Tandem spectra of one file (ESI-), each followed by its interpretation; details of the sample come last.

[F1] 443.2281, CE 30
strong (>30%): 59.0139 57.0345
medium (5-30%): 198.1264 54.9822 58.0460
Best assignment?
Tentative composition C22H35O9-. Another ion of the same compound would help confirm this. Estimated probability 0.88. The spectrum may be mixed. tR 9.7 min.
Peak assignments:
  m/z 57.0345 C3H5O-
  m/z 59.0139 C2H3O2-

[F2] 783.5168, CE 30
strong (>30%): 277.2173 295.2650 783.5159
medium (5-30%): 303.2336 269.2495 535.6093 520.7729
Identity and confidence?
Tentative composition C43H76O10P-. tR 9.7 min.
Peak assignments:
  m/z 269.2495 C17H33O2-
  m/z 277.2173 C18H29O2-
  m/z 295.2650 C19H35O2-
  m/z 303.2336 C20H31O2-
  m/z 783.5159 precursor

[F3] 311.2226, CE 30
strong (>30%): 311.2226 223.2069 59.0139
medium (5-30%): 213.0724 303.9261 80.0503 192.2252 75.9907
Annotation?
Tentative composition C18H31O4-. A better scan would help confirm this. The spectrum may be mixed. tR 9.7 min.

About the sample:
Species: Caenorhabditis elegans
Instrument: Thermo Orbitrap ID-X Tribrid
Preparation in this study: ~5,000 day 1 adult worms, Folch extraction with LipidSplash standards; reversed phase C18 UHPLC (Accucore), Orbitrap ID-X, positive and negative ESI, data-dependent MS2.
Run details: material: whole worms (day 1 adults); genotype: osm-8(dr170) mutant; time: day 1 adult; medium: NGM plates with OP50, 51 mM NaCl; method: negative mode lipidomics, C18
Data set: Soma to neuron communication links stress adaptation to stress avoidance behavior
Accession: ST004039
